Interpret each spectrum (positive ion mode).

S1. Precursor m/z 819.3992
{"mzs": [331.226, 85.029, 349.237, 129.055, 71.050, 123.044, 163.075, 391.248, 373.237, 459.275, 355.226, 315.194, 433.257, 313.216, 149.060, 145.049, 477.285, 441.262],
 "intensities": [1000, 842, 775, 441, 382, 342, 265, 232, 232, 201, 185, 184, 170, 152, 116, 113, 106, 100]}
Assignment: C39H63O18+; most likely C39H62O18 as [M+H]+. No structure assigned. Estimated probability 0.73. RT = 4.5 min.
Fragment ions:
  m/z 71.050 C4H7O+
  m/z 85.029 C4H5O2+
  m/z 123.044 C7H7O2+
  m/z 129.055 C6H9O3+
  m/z 145.049 C6H9O4+
  m/z 149.060 C9H9O2+
  m/z 163.075 C10H11O2+
  m/z 313.216 C21H29O2+
  m/z 315.194 C20H27O3+
  m/z 331.226 C21H31O3+
  m/z 349.237 C21H33O4+
  m/z 355.226 C23H31O3+
  m/z 373.237 C23H33O4+
  m/z 391.248 C23H35O5+
  m/z 433.257 C25H37O6+
  m/z 441.262 C27H37O5+
  m/z 459.275 C27H39O6+
  m/z 477.285 C27H41O7+

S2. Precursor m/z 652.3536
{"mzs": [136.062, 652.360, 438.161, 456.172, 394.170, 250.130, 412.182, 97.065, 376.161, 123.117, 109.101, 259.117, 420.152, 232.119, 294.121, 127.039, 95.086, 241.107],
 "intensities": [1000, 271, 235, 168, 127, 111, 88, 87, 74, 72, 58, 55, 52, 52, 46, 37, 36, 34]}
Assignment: Best ion formula, uncertain: C30H54NO14+. Another ion of the same compound would help confirm this. RT = 5.0 min

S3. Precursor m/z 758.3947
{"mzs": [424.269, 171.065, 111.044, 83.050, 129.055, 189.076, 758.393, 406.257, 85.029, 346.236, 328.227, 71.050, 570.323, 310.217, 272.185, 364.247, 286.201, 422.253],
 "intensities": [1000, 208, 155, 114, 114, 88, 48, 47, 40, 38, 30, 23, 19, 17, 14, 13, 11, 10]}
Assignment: C37H60NO15+; most likely C37H59NO15 as [M+H]+. No structure assigned. Estimated probability 0.71. RT = 4.5 min.
Fragment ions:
  m/z 83.050 C5H7O+
  m/z 111.044 C6H7O2+
  m/z 129.055 C6H9O3+
  m/z 171.065 C8H11O4+
  m/z 189.076 C8H13O5+
  m/z 406.257 C23H36NO5+
  m/z 424.269 C23H38NO6+
  m/z 758.393 precursor

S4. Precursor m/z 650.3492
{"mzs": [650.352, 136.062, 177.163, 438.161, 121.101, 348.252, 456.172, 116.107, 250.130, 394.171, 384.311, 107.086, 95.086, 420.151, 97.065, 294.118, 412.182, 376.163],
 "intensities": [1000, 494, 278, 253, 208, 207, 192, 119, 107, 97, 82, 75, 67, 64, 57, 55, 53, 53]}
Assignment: Best ion formula, uncertain: C30H48N7O9+. Estimated probability 0.54. RT = 4.8 min.
Fragment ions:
  m/z 95.086 C7H11+
  m/z 97.065 C6H9O+
  m/z 107.086 C8H11+
  m/z 116.107 C6H14NO+
  m/z 121.101 C9H13+
  m/z 136.062 C5H6N5+
  m/z 177.163 C13H21+
  m/z 250.130 C11H16N5O2+
  m/z 394.171 C17H24N5O6+
  m/z 412.182 C17H26N5O7+
  m/z 420.151 C18H22N5O7+
  m/z 438.161 C18H24N5O8+
  m/z 456.172 C18H26N5O9+
  m/z 650.352 precursor

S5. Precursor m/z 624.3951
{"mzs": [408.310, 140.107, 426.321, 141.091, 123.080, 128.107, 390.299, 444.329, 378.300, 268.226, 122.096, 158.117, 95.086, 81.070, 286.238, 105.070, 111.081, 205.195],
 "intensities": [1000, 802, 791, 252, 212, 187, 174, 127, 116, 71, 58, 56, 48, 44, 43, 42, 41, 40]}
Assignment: Best ion formula, uncertain: C30H58NO12+. Estimated probability 0.51. RT = 4.9 min.
Fragment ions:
  m/z 81.070 C6H9+
  m/z 95.086 C7H11+
  m/z 105.070 C8H9+
  m/z 111.081 C7H11O+
  m/z 122.096 C8H12N+
  m/z 123.080 C8H11O+
  m/z 128.107 C7H14NO+
  m/z 140.107 C8H14NO+
  m/z 141.091 C8H13O2+
  m/z 158.117 C8H16NO2+
  m/z 268.226 C16H30NO2+
  m/z 286.238 C16H32NO3+
  m/z 426.321 C24H44NO5+

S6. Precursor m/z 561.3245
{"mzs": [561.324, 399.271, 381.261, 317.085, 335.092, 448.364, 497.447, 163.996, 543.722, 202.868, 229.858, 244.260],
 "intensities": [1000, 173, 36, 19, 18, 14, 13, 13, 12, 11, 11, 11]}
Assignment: Best ion formula, uncertain: C26H50NaO11+. Estimated probability 0.57. RT = 4.9 min.
Structure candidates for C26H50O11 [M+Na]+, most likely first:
  0.46 CCCCCCCCCCCCCCOC1OC(CO)C(OC2OC(CO)C(O)C(O)C2O)C(O)C1O
  0.54 something else
Fragment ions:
  m/z 317.085 C11H18NaO9+
  m/z 381.261 C20H38NaO5+
  m/z 399.271 C20H40NaO6+
  m/z 561.324 precursor

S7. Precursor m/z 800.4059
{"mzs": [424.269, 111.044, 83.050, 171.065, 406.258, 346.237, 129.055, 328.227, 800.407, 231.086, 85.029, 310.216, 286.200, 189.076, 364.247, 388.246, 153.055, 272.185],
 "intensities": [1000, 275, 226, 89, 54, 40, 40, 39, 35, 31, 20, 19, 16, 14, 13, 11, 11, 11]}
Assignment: C39H62NO16+; most likely C39H61NO16 as [M+H]+. No structure assigned. Estimated probability 0.84. RT = 4.9 min.
Fragment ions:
  m/z 83.050 C5H7O+
  m/z 111.044 C6H7O2+
  m/z 171.065 C8H11O4+
  m/z 346.237 C21H32NO3+
  m/z 406.258 C23H36NO5+
  m/z 424.269 C23H38NO6+
  m/z 800.407 precursor

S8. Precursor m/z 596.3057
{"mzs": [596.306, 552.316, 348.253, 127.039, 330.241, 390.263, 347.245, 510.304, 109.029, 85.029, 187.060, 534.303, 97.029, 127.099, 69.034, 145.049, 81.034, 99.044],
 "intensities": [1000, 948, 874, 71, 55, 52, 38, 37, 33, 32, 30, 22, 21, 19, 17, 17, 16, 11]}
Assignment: Ranked ion formulas (unconfirmed): C30H46NO11+ (100% of fragment height). Assuming C30H46NO11+: assigned ions: 552.316 C29H46NO9+, 390.263 C23H36NO4+, 348.253 C21H34NO3+, 330.241 C21H32NO2+, 127.039 C6H7O3+. Mass differences fit CO2 to 552.316. RT = 4.5 min

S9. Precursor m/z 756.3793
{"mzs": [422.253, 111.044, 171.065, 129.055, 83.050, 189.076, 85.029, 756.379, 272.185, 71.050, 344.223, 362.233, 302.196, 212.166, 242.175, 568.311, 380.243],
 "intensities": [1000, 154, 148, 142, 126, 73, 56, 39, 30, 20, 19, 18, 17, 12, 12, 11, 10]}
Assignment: Best ion formula, uncertain: C37H58NO15+. Estimated probability 0.60. RT = 4.6 min.
Fragment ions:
  m/z 83.050 C5H7O+
  m/z 85.029 C4H5O2+
  m/z 111.044 C6H7O2+
  m/z 129.055 C6H9O3+
  m/z 171.065 C8H11O4+
  m/z 189.076 C8H13O5+
  m/z 422.253 C23H36NO6+
  m/z 756.379 precursor

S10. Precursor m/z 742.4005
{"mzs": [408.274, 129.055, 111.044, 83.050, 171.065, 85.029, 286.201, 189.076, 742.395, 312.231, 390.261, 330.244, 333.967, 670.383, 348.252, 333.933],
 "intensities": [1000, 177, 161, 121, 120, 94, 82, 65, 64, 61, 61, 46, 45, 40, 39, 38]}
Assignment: Best ion formula, uncertain: C37H60NO14+. Estimated probability 0.79. RT = 4.8 min.
Fragment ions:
  m/z 83.050 C5H7O+
  m/z 85.029 C4H5O2+
  m/z 111.044 C6H7O2+
  m/z 129.055 C6H9O3+
  m/z 171.065 C8H11O4+
  m/z 189.076 C8H13O5+
  m/z 286.201 C15H28NO4+
  m/z 312.231 C21H30NO+
  m/z 330.244 C21H32NO2+
  m/z 408.274 C23H38NO5+
  m/z 742.395 precursor

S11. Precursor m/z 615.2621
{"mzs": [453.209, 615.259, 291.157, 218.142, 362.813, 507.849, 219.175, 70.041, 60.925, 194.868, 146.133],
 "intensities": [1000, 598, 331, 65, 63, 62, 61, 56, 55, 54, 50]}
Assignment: Best ion formula, uncertain: C27H44NaO14+. Estimated probability 0.78. RT = 5.1 min.
Fragment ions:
  m/z 219.175 C15H23O+
  m/z 291.157 C15H24NaO4+
  m/z 453.209 C21H34NaO9+
  m/z 615.259 precursor

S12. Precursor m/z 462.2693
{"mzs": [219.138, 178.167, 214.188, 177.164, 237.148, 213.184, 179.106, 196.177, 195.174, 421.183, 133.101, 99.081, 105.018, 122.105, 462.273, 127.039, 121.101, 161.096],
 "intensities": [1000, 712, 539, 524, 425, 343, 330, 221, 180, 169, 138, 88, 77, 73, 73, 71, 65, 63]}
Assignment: Best ion formula, uncertain: C22H40NO9+. Estimated probability 0.68. RT = 4.9 min.
Fragment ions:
  m/z 99.081 C6H11O+
  m/z 105.018 C3H5O4+
  m/z 121.101 C9H13+
  m/z 127.039 C6H7O3+
  m/z 133.101 C10H13+
  m/z 161.096 C11H13O+
  m/z 177.164 C13H21+
  m/z 179.106 C11H15O2+
  m/z 195.174 C13H23O+
  m/z 213.184 C13H25O2+
  m/z 219.138 C14H19O2+
  m/z 237.148 C14H21O3+
  m/z 462.273 precursor

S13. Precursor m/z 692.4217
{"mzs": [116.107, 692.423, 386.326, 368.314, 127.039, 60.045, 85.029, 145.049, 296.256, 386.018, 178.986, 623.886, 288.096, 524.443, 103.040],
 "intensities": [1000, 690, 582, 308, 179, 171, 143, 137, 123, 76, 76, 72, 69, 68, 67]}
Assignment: Mass differences fit C12H20O10 to 368.314. By mass alone: 127.039 C6H7O3+, 116.107 C6H14NO+, 103.040 C4H7O3+, 85.029 C4H5O2+, 60.045 C2H6NO+. RT = 5.6 min

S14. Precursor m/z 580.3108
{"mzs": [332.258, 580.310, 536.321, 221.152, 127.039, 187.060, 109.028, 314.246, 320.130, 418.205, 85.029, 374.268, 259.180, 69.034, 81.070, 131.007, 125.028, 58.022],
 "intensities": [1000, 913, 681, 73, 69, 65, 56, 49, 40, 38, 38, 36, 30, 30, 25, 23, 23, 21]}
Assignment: Mass differences fit CO2 to 536.321. By mass alone: 109.028 C6H5O2+. RT = 5.1 min

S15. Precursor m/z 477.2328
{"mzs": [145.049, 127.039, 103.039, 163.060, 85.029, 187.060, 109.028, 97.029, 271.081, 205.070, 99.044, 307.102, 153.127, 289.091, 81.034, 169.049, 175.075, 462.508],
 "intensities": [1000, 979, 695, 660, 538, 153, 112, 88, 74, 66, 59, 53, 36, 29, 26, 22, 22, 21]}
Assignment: C22H37O11+; most likely C22H36O11 as [M+H]+. No structure assigned. Estimated probability 0.82. RT = 4.7 min.
Fragment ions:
  m/z 85.029 C4H5O2+
  m/z 97.029 C5H5O2+
  m/z 99.044 C5H7O2+
  m/z 103.039 C4H7O3+
  m/z 109.028 C6H5O2+
  m/z 127.039 C6H7O3+
  m/z 145.049 C6H9O4+
  m/z 163.060 C6H11O5+
  m/z 187.060 C8H11O5+
  m/z 205.070 C8H13O6+
  m/z 271.081 C12H15O7+
  m/z 307.102 C12H19O9+

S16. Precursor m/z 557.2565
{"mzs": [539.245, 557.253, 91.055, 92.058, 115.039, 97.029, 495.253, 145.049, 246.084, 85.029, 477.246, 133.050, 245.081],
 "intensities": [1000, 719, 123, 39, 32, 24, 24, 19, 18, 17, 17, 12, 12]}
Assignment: Ranked ion formulas (unconfirmed): C22H41N2O14+ (100% of fragment height); C29H35F2N4O5+ (100% of fragment height). Mass differences fit H2O to 539.245. By mass alone: 91.055 C7H7+. RT = 4.9 min

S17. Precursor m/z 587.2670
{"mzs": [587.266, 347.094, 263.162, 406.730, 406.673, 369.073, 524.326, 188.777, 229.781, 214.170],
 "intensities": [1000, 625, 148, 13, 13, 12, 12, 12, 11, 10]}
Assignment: Best ion formula, uncertain: C26H44NaO13+. Estimated probability 0.73. RT = 5.5 min.
Fragment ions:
  m/z 263.162 C14H24NaO3+
  m/z 347.094 C12H20NaO10+
  m/z 587.266 precursor

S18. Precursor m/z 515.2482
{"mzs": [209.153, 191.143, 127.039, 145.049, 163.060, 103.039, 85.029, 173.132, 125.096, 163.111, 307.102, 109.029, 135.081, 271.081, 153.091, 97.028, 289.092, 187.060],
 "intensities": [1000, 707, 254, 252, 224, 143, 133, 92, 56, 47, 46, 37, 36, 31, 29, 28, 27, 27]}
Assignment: C25H39O11+; most likely C25H38O11 as [M+H]+. No structure assigned. Estimated probability 0.84. RT = 5.3 min.
Structure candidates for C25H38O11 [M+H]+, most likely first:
  0.06 CC1=CC(=O)CC(C)(C)C1C=CC(C)OC1OC(CO)C(O)C(OC(=O)CC(C)(O)CC(=O)O)C1O (in silico)
  0.05 CC1=CC(=O)CC(C)(C)C1C=CC(C)OC1OC(COC(=O)CC(C)(O)CC(=O)O)C(O)C(O)C1O (in silico)
  0.89 something else
Fragment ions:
  m/z 85.029 C4H5O2+
  m/z 103.039 C4H7O3+
  m/z 125.096 C8H13O+
  m/z 127.039 C6H7O3+
  m/z 145.049 C6H9O4+
  m/z 163.060 C6H11O5+
  m/z 163.111 C11H15O+
  m/z 173.132 C13H17+
  m/z 191.143 C13H19O+
  m/z 209.153 C13H21O2+
  m/z 307.102 C12H19O9+

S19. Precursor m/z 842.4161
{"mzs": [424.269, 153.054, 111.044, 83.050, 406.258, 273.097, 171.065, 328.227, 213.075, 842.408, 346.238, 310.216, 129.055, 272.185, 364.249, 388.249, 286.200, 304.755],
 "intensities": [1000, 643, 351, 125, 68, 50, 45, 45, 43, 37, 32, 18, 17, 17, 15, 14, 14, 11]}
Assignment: By mass alone: 111.044 C6H7O2+, 83.050 C5H7O+. RT = 5.2 min

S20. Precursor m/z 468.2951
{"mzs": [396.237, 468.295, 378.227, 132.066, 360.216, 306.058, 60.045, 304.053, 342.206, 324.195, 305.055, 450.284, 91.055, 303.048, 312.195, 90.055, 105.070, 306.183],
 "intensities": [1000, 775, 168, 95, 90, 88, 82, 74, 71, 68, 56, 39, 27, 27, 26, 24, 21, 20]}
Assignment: By mass alone: 132.066 C5H10NO3+, 60.045 C2H6NO+. RT = 4.5 min

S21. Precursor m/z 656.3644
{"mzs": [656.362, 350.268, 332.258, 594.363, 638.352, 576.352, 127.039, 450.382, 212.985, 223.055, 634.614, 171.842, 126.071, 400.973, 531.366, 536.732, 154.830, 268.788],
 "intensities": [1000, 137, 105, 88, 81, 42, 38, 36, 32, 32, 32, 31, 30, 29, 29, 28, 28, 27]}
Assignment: Mass differences fit H2O to 638.352, C12H20O10 to 332.258. By mass alone: 127.039 C6H7O3+. RT = 4.7 min

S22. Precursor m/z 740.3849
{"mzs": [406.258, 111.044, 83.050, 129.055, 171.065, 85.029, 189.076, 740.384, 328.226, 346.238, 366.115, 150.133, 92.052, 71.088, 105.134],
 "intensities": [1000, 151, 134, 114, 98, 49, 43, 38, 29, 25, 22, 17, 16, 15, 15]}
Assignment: Best ion formula, uncertain: C37H58NO14+. Estimated probability 0.68. RT = 5.0 min.
Fragment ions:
  m/z 83.050 C5H7O+
  m/z 85.029 C4H5O2+
  m/z 111.044 C6H7O2+
  m/z 129.055 C6H9O3+
  m/z 171.065 C8H11O4+
  m/z 189.076 C8H13O5+
  m/z 406.258 C23H36NO5+
  m/z 740.384 precursor

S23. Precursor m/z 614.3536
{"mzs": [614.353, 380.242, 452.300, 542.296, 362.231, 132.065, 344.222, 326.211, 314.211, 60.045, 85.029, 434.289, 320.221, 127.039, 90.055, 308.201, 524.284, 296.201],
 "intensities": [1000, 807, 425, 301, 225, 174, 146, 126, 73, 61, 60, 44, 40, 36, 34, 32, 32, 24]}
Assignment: Ranked ion formulas (unconfirmed): C31H52NO11+ (93% of fragment height). Assuming C31H52NO11+: fragment formulas: 542.296 C27H44NO10+, 452.300 C25H42NO6+, 434.289 C25H40NO5+, 380.242 C21H34NO5+, 362.231 C21H32NO4+, 344.222 C21H30NO3+, 326.211 C21H28NO2+, 320.221 C19H30NO3+, 314.211 C20H28NO2+, 308.201 C21H26NO+, 127.039 C6H7O3+, 85.029 C4H5O2+. Mass differences fit C6H10O5 to 452.300. RT = 4.7 min

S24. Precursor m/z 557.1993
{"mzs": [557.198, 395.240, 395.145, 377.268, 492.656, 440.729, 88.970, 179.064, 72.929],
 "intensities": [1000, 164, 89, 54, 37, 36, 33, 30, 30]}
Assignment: Best ion formula, uncertain: C27H34NaO11+. A better scan would help confirm this. RT = 5.4 min

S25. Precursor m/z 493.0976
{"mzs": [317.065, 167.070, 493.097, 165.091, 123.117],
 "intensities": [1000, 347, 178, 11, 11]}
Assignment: Best ion formula, uncertain: C22H21O13+. Estimated probability 0.83. RT = 5.3 min.
Structure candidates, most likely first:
  0.13 COc1cc(-c2oc3cc(O)cc(O)c3c(=O)c2OC2OC(C(=O)O)C(O)C(O)C2O)ccc1O as [M+H]+
  0.04 COc1c(OC2OC(C(=O)O)C(O)C(O)C2O)cc2oc(-c3ccc(O)c(O)c3)cc(=O)c2c1O as [M+H]+
  0.04 COc1cc(-c2[o+]c3cc(O)cc(O)c3cc2OC2OC(C(=O)O)C(O)C(O)C2O)cc(O)c1O as [M]+
  0.79 something else
Fragment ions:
  m/z 167.070 C9H11O3+
  m/z 317.065 C16H13O7+
  m/z 493.097 precursor

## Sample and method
Source: Tilia americana
Acquired on: Orbitrap Fusion
Sample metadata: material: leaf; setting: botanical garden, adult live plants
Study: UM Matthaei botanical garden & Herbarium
